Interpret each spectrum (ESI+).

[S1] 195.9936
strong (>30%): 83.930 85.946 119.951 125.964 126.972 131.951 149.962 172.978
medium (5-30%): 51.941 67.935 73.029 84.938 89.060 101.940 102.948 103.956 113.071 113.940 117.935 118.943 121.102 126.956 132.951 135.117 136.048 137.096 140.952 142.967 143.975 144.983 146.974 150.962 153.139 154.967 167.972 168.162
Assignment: Likely inorganic or metal-containing ion. Estimated probability 0.80. Observed at 3.5 min.

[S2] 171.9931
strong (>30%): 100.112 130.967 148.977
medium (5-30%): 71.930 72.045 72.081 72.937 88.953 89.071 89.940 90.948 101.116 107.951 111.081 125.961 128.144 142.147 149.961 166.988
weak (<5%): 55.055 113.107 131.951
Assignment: Likely inorganic or metal-containing ion. Estimated probability 0.80. Observed at 3.5 min.

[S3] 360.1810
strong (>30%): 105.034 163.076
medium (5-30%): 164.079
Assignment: Tentatively Di(propylene glycol) dibenzoate, CC(COCC(C)OC(=O)c1ccccc1)OC(=O)c1ccccc1 (C20H22O5, [M+NH4]+). Estimated probability 0.63. Observed at 3.6 min.
Candidates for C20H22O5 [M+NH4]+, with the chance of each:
  0.63 Di(propylene glycol) dibenzoate, CC(COCC(C)OC(=O)c1ccccc1)OC(=O)c1ccccc1
  0.14 2-(2-benzoyloxypropoxy)propyl benzoate, CC(COC(=O)c1ccccc1)OCC(C)OC(=O)c1ccccc1
  0.06 2-(1-benzoyloxypropan-2-yloxy)propyl benzoate, CC(COC(=O)c1ccccc1)OC(C)COC(=O)c1ccccc1
  0.04 3-(3-benzoyloxypropoxy)propyl benzoate, O=C(OCCCOCCCOC(=O)c1ccccc1)c1ccccc1
  0.13 none of these
Peak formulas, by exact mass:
  163.076 = C10H11O2+
  105.034 = C7H5O+

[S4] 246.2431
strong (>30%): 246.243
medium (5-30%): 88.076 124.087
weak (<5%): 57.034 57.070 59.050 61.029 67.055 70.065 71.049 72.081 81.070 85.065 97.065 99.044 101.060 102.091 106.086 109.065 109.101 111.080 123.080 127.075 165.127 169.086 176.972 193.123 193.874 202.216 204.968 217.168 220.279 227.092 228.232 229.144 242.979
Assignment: Best ion formula, uncertain: C14H32NO2+. This scan alone may not settle the call. Estimated probability 0.83. Observed at 3.6 min.
Candidates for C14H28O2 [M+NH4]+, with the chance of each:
  0.26 Myristic acid, CCCCCCCCCCCCCC(=O)O
  0.74 none of these
Peak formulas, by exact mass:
  246.243 = C14H32NO2+ precursor
  228.232 = C14H30NO+ (loss of H2O)
  202.216 = C12H28NO+ (loss of C2H4O)
  111.080 = C7H11O+
  109.101 = C8H13+
  106.086 = C4H12NO2+
  102.091 = C5H12NO+
  101.060 = C5H9O2+
  97.065 = C6H9O+
  88.076 = C4H10NO+
  85.065 = C5H9O+
  81.070 = C6H9+
  72.081 = C4H10N+
  71.049 = C4H7O+
  70.065 = C4H8N+
  67.055 = C5H7+
  61.029 = C2H5O2+
  59.050 = C3H7O+
  57.070 = C4H9+
  57.034 = C3H5O+

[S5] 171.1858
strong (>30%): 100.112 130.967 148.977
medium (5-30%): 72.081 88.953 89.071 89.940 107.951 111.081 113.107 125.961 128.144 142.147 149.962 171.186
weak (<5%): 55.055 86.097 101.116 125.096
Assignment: Ion C10H23N2+, likely [M+H]+ of C10H22N2; structure open. Much of the strong signal is not assigned to this ion. Observed at 3.6 min.

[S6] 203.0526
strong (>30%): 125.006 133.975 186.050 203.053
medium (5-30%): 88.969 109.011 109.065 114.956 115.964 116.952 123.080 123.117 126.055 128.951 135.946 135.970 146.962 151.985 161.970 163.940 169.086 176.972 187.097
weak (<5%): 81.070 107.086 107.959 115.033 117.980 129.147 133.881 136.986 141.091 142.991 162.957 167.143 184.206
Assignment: [M+H]+ of C12H10OS, probably Diphenylsulfoxide, [O-][S+](c1ccccc1)c1ccccc1. Observed at 3.6 min.

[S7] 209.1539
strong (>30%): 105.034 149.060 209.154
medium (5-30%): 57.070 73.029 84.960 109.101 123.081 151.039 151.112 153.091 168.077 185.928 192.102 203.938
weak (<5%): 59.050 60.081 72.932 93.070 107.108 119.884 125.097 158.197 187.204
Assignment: Composition C13H21O2+; not identified further. This scan alone may not settle the call. Observed at 3.6 min.

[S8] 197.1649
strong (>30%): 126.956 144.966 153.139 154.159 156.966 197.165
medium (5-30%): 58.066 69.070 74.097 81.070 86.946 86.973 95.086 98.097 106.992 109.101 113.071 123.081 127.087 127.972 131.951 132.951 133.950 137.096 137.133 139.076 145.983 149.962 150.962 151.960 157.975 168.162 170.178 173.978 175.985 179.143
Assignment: Best ion formula, uncertain: C11H21N2O+. Much of the strong signal is not assigned to this ion. Observed at 3.6 min.

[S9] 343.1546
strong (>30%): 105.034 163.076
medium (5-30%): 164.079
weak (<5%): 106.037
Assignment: [M+H]+ of C20H22O5; probably Di(propylene glycol) dibenzoate, CC(COCC(C)OC(=O)c1ccccc1)OC(=O)c1ccccc1 or a near isomer. This scan alone may not settle the call. Estimated probability 0.77. Observed at 3.6 min.
Candidates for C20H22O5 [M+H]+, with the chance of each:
  0.48 Di(propylene glycol) dibenzoate, CC(COCC(C)OC(=O)c1ccccc1)OC(=O)c1ccccc1
  0.18 2-(2-benzoyloxypropoxy)propyl benzoate, CC(COC(=O)c1ccccc1)OCC(C)OC(=O)c1ccccc1
  0.11 3-(3-benzoyloxypropoxy)propyl benzoate, O=C(OCCCOCCCOC(=O)c1ccccc1)c1ccccc1
  0.04 2-(1-benzoyloxypropan-2-yloxy)propyl benzoate, CC(COC(=O)c1ccccc1)OC(C)COC(=O)c1ccccc1
  0.04 1-(1-benzoyloxypropoxy)propyl benzoate, CCC(OC(=O)c1ccccc1)OC(CC)OC(=O)c1ccccc1
  0.15 none of these
Peak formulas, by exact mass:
  163.076 = C10H11O2+
  105.034 = C7H5O+

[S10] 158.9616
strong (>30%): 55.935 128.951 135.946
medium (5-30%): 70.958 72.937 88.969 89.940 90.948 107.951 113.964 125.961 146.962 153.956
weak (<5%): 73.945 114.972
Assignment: Likely inorganic or metal-containing ion. Estimated probability 0.80. Observed at 3.6 min.

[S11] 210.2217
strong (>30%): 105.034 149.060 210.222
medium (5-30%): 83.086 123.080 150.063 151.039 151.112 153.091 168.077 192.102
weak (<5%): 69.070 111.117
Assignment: Best ion formula, uncertain: C14H28N+. This ion alone may not settle the call. Much of the strong signal is not assigned to this ion. Observed at 3.6 min.

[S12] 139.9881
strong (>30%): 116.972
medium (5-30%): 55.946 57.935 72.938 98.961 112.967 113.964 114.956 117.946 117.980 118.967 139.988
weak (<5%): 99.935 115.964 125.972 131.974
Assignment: Likely inorganic or metal-containing ion. Estimated probability 0.80. Observed at 3.6 min.

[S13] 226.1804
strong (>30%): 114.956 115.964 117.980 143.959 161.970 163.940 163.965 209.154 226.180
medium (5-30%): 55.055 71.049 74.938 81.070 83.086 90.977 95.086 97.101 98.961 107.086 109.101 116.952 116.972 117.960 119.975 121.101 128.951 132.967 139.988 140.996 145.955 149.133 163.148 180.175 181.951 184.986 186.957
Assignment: Composition C13H24NO2+; not identified further. This scan alone may not settle the call. Much of the strong signal is not assigned to this ion. Observed at 3.7 min.

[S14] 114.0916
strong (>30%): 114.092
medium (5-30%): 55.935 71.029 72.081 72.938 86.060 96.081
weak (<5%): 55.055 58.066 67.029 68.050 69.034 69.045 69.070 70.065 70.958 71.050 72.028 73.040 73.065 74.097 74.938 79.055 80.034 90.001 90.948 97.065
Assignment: Ion C6H12NO+, likely [M+H]+ of C6H11NO; structure open. Estimated probability 0.82. Observed at 3.7 min.
Candidates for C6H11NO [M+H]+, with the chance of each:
  0.08 3-iminohexan-2-one, CCCC(=N)C(C)=O
  0.05 2-Acetylpyrrolidine, CC(=O)C1CCCN1
  0.03 5-iminohexan-2-one, CC(=N)CCC(C)=O
  0.84 none of these
Peak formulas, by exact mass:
  114.092 = C6H12NO+ precursor
  97.065 = C6H9O+ (loss of NH3)
  96.081 = C6H10N+ (loss of H2O)
  86.060 = C4H8NO+ (loss of C2H4)
  79.055 = C6H7+ (loss of H2O + NH3)
  73.065 = C4H9O+ (loss of C2H3N)
  72.081 = C4H10N+ (loss of C2H2O)
  71.050 = C4H7O+ (loss of C2H5N)
  70.065 = C4H8N+ (loss of C2H4O)
  69.070 = C5H9+ (loss of CH3NO)
  69.034 = C4H5O+ (loss of C2H7N)
  68.050 = C4H6N+ (loss of C2H6O)
  58.066 = C3H8N+ (loss of C3H4O)
  55.055 = C4H7+ (loss of C2H5NO)

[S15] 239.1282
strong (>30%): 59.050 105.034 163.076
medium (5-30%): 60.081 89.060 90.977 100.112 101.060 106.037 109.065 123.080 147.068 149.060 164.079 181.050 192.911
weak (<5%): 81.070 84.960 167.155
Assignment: Best ion formula, uncertain: C13H19O4+. Estimated probability 0.71. Observed at 3.7 min.
Peak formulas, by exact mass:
  181.050 = C9H9O4+ (loss of C4H10)
  163.076 = C10H11O2+ (loss of C3H8O2)
  149.060 = C9H9O2+ (loss of C4H10O2)
  123.080 = C8H11O+
  109.065 = C7H9O+
  105.034 = C7H5O+
  101.060 = C5H9O2+
  89.060 = C4H9O2+
  81.070 = C6H9+
  59.050 = C3H7O+

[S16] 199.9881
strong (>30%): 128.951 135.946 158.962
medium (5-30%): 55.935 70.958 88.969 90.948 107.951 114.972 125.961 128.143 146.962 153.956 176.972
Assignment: Likely inorganic or metal-containing ion. Estimated probability 0.80. Observed at 3.7 min.

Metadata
Acquired on: Q Exactive
Sample: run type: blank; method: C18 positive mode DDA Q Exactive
Title: Maternal Infant Mouse Antibiotics
Keywords: antibiotics, milk
